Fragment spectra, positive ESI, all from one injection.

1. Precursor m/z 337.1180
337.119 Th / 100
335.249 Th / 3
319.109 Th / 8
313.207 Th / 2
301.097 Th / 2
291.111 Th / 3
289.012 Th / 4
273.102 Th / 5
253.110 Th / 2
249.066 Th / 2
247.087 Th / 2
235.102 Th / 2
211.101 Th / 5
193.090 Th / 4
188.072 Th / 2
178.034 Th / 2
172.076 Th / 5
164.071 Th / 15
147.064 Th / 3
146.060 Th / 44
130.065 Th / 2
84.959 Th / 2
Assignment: Tentative composition C19H17N2O4+. tR 18.8 min.
Annotated peaks: m/z 337.119 precursor | m/z 319.109 C19H15N2O3+ | m/z 301.097 C19H13N2O2+ | m/z 273.102 C18H13N2O+ | m/z 249.066 C15H9N2O2+ | m/z 247.087 C16H11N2O+ | m/z 172.076 C11H10NO+ | m/z 164.071 C9H10NO2+ | m/z 146.060 C9H8NO+ | m/z 130.065 C9H8N+

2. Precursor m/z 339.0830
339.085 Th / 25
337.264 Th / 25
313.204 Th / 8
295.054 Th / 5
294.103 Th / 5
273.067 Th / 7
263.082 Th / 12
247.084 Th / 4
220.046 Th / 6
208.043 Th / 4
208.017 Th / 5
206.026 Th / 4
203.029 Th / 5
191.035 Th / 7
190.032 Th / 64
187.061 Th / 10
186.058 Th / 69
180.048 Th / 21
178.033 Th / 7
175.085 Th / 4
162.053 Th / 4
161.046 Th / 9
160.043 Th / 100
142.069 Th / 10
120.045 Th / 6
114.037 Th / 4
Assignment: Candidate ion formulas, none certain: C15H19N2O3S2+ (score 0.62, explains 66%). If right, neutral C15H18N2O3S2, [M+H]+. If C15H19N2O3S2+: main product ions: 220.046 C8H14NO2S2+, 208.043 C10H10NO2S+, 190.032 C10H8NOS+, 186.058 C8H12NO2S+, 180.048 C9H10NOS+, 178.033 C9H8NOS+, 160.043 C6H10NO2S+, 142.069 C7H12NS+, 120.045 C7H6NO+, 114.037 C5H8NS+. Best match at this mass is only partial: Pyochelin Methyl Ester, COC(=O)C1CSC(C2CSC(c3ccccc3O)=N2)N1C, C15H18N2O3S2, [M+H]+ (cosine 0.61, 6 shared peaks). tR 19.0 min.

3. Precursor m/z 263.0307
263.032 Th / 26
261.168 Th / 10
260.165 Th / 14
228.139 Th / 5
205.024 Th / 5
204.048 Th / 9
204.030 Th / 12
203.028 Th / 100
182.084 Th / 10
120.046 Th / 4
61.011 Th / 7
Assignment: Candidate ion formulas, none certain: C12H11N2OS2+ (score 0.15, explains 43%). tR 18.6 min.

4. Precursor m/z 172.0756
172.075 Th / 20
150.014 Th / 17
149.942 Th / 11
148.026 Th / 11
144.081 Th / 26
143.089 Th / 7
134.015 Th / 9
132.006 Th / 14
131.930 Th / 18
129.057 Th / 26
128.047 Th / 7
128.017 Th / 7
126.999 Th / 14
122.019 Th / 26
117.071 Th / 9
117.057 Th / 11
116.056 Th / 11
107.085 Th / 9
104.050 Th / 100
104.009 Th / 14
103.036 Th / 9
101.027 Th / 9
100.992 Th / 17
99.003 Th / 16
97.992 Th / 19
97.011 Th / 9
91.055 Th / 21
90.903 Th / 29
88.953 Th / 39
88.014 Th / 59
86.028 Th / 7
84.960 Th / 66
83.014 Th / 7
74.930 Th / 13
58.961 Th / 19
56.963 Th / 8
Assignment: Tentative composition C11H10NO+. Much of the strong signal is not assigned to this ion. tR 19.1 min.

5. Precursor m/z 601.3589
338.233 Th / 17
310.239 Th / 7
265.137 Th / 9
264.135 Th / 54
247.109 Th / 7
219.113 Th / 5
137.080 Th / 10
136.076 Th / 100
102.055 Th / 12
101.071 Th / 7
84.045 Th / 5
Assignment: Tentative composition C32H49N4O7+. tR 18.9 min.
Annotated peaks: m/z 338.233 C19H32NO4+ | m/z 310.239 C18H32NO3+ | m/z 264.135 C13H18N3O3+ | m/z 219.113 C12H15N2O2+ | m/z 136.076 C8H10NO+ | m/z 102.055 C4H8NO2+ | m/z 101.071 C4H9N2O+ | m/z 84.045 C4H6NO+

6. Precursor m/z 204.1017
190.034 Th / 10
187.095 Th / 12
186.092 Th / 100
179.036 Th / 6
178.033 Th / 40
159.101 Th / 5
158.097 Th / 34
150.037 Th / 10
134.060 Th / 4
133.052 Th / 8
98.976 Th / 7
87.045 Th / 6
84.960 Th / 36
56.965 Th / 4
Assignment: Tentative composition C12H14NO2+. The call may need more than this one scan. tR 18.8 min.
Annotated peaks: m/z 186.092 C12H12NO+ | m/z 158.097 C11H12N+ | m/z 134.060 C8H8NO+ | m/z 87.045 C4H7O2+

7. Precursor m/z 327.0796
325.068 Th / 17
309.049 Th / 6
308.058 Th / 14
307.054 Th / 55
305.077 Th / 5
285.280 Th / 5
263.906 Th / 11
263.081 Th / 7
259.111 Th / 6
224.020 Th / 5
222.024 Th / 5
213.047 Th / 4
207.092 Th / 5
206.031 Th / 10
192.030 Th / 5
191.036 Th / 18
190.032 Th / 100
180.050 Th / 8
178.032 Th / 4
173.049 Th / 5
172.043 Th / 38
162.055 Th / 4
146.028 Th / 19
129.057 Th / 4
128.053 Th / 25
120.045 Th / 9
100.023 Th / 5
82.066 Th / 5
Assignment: Tentative composition C17H15N2O3S+. tR 19.1 min.
Annotated peaks: m/z 263.081 C16H11N2O2+ | m/z 207.092 C14H11N2+ | m/z 190.032 C10H8NOS+ | m/z 178.032 C9H8NOS+ | m/z 172.043 C7H10NO2S+ | m/z 162.055 C9H8NO2+ | m/z 146.028 C5H8NO2S+ | m/z 120.045 C7H6NO+ | m/z 100.023 C4H6NS+ | m/z 82.066 C5H8N+

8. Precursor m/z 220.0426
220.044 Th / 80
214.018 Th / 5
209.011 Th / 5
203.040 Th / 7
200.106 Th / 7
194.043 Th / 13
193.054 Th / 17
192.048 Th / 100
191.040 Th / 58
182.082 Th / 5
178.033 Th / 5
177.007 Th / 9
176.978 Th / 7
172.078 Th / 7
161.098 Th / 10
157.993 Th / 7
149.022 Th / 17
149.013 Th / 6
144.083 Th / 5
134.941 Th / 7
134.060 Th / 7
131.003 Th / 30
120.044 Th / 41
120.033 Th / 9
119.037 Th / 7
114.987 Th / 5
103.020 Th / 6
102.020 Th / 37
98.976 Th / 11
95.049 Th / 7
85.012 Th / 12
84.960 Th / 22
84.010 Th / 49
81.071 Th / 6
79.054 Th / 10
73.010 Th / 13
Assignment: Ion C11H10NO2S+, likely [M+H]+ of C11H9NO2S; structure open. tR 19.1 min.

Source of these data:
Organism or sample type: Pseudomonas protegens
Instrument: maXis
Preparation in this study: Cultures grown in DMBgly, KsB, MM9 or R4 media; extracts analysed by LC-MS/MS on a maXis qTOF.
Medium: DMBgly
Strain: Pf5
Title: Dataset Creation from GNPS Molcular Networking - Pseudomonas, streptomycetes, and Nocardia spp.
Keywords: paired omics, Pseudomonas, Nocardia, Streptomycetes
